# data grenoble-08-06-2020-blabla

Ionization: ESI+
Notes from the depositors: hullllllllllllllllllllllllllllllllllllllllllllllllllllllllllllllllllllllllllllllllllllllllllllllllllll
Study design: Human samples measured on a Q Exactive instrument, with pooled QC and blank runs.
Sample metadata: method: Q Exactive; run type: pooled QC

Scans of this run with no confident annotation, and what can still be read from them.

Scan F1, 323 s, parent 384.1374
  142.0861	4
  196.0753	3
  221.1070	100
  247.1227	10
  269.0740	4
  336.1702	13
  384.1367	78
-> C20H22N3O3S+; most likely C20H21N3O3S as [M+H]+. No structure assigned.

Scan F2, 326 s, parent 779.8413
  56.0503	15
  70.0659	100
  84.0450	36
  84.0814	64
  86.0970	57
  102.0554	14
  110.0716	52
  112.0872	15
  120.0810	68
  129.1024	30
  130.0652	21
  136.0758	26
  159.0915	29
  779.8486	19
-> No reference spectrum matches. No confident formula. Fragments with one fitting formula: 136.0758 C8H10NO+, 130.0652 C9H8N+, 129.1024 C6H13N2O+, 120.0810 C8H10N+, 112.0872 C5H10N3+, 110.0716 C5H8N3+, 102.0554 C4H8NO2+, 86.0970 C5H12N+, 84.0814 C5H10N+, 84.0450 C4H6NO+, 70.0659 C4H8N+. Possible markers: 136.0758 (tyrosine immonium), 130.0652 (indole methylene), 120.0810 (phenylalanine immonium).

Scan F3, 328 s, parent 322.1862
  69.0343	16 "C4H5O+"
  87.0446	24 "C4H7O2+"
  90.0685	5
  105.0546	7 "C4H9O3+"
  155.0698	6 "C8H11O3+ (C6H17NO4 lost)"
  173.0813	8 "C8H13O4+ (C6H15NO3 lost)"
  187.1643	5
  191.0917	9 "C8H15O5+ (C6H13NO2 lost)"
  259.1179	7 "C12H19O6+ (C2H9NO lost)"
  277.1282	10 "C12H21O7+ (C2H7N lost)"
  299.0619	8
  322.1853	100 "precursor"
-> C14H28NO7+; most likely C14H24O7 as [M+NH4]+. No structure assigned.
Possible structures for C14H24O7 [M+NH4]+ (probability): CCOC(=O)CC(C)OC(=O)CC(C)OC(=O)CC(C)O: 0.24; not listed: 0.76

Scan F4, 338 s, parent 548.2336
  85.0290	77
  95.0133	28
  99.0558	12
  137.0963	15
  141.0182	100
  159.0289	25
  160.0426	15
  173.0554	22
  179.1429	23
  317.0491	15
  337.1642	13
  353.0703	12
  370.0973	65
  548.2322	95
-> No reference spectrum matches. No confident formula. Fragments with one fitting formula: 137.0963 C9H13O+, 99.0558 C4H7N2O+, 95.0133 C5H3O2+, 85.0290 C4H5O2+.

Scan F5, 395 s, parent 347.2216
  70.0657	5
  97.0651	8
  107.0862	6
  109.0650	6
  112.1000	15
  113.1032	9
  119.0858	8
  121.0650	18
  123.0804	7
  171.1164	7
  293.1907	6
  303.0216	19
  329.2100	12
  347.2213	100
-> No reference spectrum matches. No confident formula. Precursor loses 3 H2O to 293.1907. Fragments with one fitting formula: 123.0804 C8H11O+, 121.0650 C8H9O+, 119.0858 C9H11+, 109.0650 C7H9O+, 107.0862 C8H11+, 97.0651 C6H9O+, 70.0657 C4H8N+. Possible markers: 70.0657 (proline immonium).

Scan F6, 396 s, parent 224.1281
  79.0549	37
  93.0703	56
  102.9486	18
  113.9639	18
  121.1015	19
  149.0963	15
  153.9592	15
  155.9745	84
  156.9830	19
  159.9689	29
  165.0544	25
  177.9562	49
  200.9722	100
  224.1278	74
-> The ion is C12H18NO3+. A better scan would help confirm this. Some main peaks are unassigned, so the spectrum may be mixed.

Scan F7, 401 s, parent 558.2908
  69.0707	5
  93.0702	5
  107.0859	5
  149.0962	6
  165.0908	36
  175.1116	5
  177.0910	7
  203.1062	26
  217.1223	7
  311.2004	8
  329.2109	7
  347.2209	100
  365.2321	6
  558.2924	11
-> C27H44NO11+; most likely C27H40O11 as [M+NH4]+. No structure assigned.

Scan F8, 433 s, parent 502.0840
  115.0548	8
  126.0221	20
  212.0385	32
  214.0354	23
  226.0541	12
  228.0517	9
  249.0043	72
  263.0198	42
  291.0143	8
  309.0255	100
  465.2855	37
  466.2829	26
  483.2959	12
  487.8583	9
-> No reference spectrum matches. Candidate ion formulas, none certain: C20H24NO10S2+ (64% of fragment height). Fragments with one fitting formula: 115.0548 C9H7+.

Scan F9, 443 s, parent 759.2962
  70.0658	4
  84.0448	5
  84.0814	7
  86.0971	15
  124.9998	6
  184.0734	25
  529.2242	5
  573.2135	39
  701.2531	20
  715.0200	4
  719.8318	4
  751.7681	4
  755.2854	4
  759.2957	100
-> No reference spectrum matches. No confident formula. Fragments with one fitting formula: 86.0971 C5H12N+, 84.0814 C5H10N+, 84.0448 C4H6NO+, 70.0658 C4H8N+. Possible markers: 84.0814 (lysine or pipecolate immonium).

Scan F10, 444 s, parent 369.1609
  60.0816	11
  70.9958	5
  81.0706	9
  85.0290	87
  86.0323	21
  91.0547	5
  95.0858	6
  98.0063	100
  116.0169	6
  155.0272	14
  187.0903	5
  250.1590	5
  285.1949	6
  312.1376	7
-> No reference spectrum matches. No confident formula. Fragments with one fitting formula: 95.0858 C7H11+, 91.0547 C7H7+, 85.0290 C4H5O2+, 81.0706 C6H9+. Possible markers: 85.0290 (the acylcarnitine marker).

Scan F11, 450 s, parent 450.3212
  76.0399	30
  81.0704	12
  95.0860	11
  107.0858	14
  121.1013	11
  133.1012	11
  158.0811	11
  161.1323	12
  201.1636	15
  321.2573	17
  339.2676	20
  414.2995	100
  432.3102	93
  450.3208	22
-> The ion is C26H44NO5+.

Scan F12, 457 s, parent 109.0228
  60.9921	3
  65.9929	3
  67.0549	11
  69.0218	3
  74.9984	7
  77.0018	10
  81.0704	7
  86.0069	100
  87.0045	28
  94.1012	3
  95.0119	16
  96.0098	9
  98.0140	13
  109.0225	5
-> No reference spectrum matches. No confident formula.

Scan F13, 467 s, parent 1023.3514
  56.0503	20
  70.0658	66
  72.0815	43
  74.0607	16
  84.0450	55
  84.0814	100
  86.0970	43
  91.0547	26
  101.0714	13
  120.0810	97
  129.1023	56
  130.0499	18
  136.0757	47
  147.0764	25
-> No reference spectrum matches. No confident formula. Fragments with one fitting formula: 147.0764 C5H11N2O3+, 136.0757 C8H10NO+, 130.0499 C5H8NO3+, 129.1023 C6H13N2O+, 120.0810 C8H10N+, 101.0714 C4H9N2O+, 91.0547 C7H7+, 86.0970 C5H12N+, 84.0814 C5H10N+, 84.0450 C4H6NO+, 74.0607 C3H8NO+, 72.0815 C4H10N+, 70.0658 C4H8N+. Possible markers: 136.0757 (tyrosine immonium), 120.0810 (phenylalanine immonium), 91.0547 (benzyl or tropylium).

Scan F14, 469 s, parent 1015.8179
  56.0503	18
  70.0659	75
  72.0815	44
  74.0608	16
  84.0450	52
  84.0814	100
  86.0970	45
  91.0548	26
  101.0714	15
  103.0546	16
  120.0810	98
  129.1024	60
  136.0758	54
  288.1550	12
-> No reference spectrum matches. No confident formula. Fragments with one fitting formula: 136.0758 C8H10NO+, 129.1024 C6H13N2O+, 120.0810 C8H10N+, 103.0546 C8H7+, 101.0714 C4H9N2O+, 91.0548 C7H7+, 86.0970 C5H12N+, 84.0814 C5H10N+, 84.0450 C4H6NO+, 74.0608 C3H8NO+, 72.0815 C4H10N+, 70.0659 C4H8N+. Possible markers: 136.0758 (tyrosine immonium), 120.0810 (phenylalanine immonium), 91.0548 (benzyl or tropylium).

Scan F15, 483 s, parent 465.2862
  81.0705	28 "C6H9+"
  85.0288	22 "C4H5O2+"
  93.0703	19 "C7H9+"
  95.0858	24 "C7H11+"
  105.0700	20 "C8H9+"
  107.0857	33 "C8H11+"
  109.1016	24 "C8H13+"
  121.1013	26 "C9H13+"
  141.0179	22 "C6H5O4+"
  163.1476	22
  271.2417	100
  289.2058	19
  289.2513	21
  465.2873	25 "precursor"
-> The ion is C26H41O7+.

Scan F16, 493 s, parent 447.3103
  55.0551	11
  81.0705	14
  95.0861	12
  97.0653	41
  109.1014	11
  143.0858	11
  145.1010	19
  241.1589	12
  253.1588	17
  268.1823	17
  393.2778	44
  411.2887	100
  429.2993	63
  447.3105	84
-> C27H43O5+; most likely C27H42O5 as [M+H]+. No structure assigned.

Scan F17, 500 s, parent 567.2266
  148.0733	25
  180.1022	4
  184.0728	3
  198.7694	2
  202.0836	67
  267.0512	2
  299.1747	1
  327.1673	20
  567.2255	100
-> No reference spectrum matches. Candidate ion formulas, none certain: C29H35N4O6S+ (87% of fragment height).

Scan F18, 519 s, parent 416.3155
  60.0815	9 "C3H10N+"
  76.0399	26 "C2H6NO2+"
  81.0705	8 "C6H9+"
  83.0860	5 "C6H11+"
  85.0290	100 "C4H5O2+"
  85.0655	8 "C5H9O+"
  93.0703	6 "C7H9+"
  95.0862	8 "C7H11+"
  105.0703	6 "C8H9+"
  107.0860	9 "C8H11+"
  121.1013	5 "C9H13+"
  159.1169	5 "C12H15+"
  323.2730	9
  341.2833	9
-> Likely Glycolithocholic acid, CC(CCC(=O)NCC(=O)O)C1CCC2C3CCC4CC(O)CCC4(C)C3CCC12C or a close isomer (C26H43NO4, [M+H-H2O]+). Class: Steroids and steroid derivatives.
Possible structures for C26H43NO4 [M+H-H2O]+ (probability): Glycolithocholic acid, CC(CCC(=O)NCC(=O)O)C1CCC2C3CCC4CC(O)CCC4(C)C3CCC12C: 0.43; CC(CCC(=O)O)C1CCC2C3CCC4CC(OC(=O)CN)CCC4(C)C3CCC12C: 0.10; CC(CCC(=O)O)C1CCC2C3CCC4CC(NCC(=O)O)CCC4(C)C3CCC12C: 0.09; not listed: 0.38

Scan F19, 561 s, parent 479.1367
  86.0970	10 "C5H12N+"
  91.0549	7 "C7H7+"
  109.0652	4
  119.0493	97 "C8H7O+"
  135.0439	12 "C8H7O2+"
  252.1016	100
  286.0315	3
-> The ion is C26H24ClN2O5+. Class: Benzene and substituted derivatives.

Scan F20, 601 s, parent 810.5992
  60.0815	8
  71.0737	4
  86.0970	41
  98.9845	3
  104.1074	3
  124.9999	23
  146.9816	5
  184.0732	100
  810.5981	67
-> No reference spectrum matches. No confident formula. Fragments with one fitting formula: 86.0970 C5H12N+, 60.0815 C3H10N+.

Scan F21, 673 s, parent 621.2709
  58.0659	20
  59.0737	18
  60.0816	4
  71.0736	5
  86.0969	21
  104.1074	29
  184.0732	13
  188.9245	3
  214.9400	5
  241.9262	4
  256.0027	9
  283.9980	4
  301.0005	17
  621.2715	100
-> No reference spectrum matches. No confident formula. Fragments with one fitting formula: 104.1074 C5H14NO+, 86.0969 C5H12N+. Possible markers: 104.1074 (choline).

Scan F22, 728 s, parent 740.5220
  55.0550	8 "C4H7+"
  57.0707	28 "C4H9+"
  67.0550	22 "C5H7+"
  71.0862	19 "C5H11+"
  79.0550	12 "C6H7+"
  81.0705	19 "C6H9+"
  85.1017	11 "C6H13+"
  91.0547	21 "C7H7+"
  95.0860	22 "C7H11+"
  105.0702	12 "C8H9+"
  119.0856	10 "C9H11+"
  313.2736	11
  599.5024	65
  740.5219	100 "precursor"
-> The ion is C41H75NO8P+. Class: Glycerophospholipids.

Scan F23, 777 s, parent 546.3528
  57.0707	3 "C4H9+"
  60.0815	4 "C3H10N+"
  71.0736	4
  71.0863	3 "C5H11+"
  85.1017	1
  86.0970	16 "C5H12N+"
  95.0860	1
  104.1074	56 "C5H14NO+"
  146.9817	15 "C2H5NaO4P+"
  341.3049	8 "C21H41O3+"
  487.2787	20
  546.3524	100 "precursor"
-> C26H54NNaO7P+; most likely C26H54NO7P as [M+Na]+. No structure assigned. Class: Glycerophospholipids.

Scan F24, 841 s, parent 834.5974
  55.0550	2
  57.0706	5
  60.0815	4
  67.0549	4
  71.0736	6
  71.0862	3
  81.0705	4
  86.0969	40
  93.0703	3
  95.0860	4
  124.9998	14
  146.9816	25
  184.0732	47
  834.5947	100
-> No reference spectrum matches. No confident formula. Fragments with one fitting formula: 95.0860 C7H11+, 93.0703 C7H9+, 86.0969 C5H12N+, 81.0705 C6H9+, 71.0862 C5H11+, 67.0549 C5H7+, 60.0815 C3H10N+, 57.0706 C4H9+.

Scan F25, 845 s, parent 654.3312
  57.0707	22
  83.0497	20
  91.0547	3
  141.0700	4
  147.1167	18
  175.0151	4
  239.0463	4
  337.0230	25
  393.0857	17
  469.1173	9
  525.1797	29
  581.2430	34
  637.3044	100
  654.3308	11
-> Tentative composition C33H54NO8P2+.

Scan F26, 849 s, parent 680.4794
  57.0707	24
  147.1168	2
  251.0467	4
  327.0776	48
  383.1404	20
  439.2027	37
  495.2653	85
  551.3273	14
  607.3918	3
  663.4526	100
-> Tentative composition C42H67NO4P+.

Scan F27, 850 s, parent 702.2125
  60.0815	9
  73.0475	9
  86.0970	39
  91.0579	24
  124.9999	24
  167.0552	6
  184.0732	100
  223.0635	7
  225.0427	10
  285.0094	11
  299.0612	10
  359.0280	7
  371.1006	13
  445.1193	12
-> Reads as siloxane background ion. A better scan would help confirm this.

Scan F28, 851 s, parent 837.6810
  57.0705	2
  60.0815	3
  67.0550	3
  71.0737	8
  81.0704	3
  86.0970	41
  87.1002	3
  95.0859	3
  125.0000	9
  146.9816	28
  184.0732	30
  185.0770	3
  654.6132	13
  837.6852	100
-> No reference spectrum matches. No confident formula. Fragments with one fitting formula: 95.0859 C7H11+, 86.0970 C5H12N+, 81.0704 C6H9+, 60.0815 C3H10N+, 57.0705 C4H9+.

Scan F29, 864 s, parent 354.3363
  55.0551	28 "C4H7+"
  57.0707	24 "C4H9+"
  69.0706	45 "C5H9+"
  73.0475	31
  81.0705	28 "C6H9+"
  83.0861	36 "C6H11+"
  91.0579	100
  95.0859	34 "C7H11+"
  97.1017	26 "C7H13+"
  114.0736	23
  285.0095	42
  319.2990	20
  336.3252	27
  354.3361	71 "precursor"
-> Tentative composition C22H44NO2+.
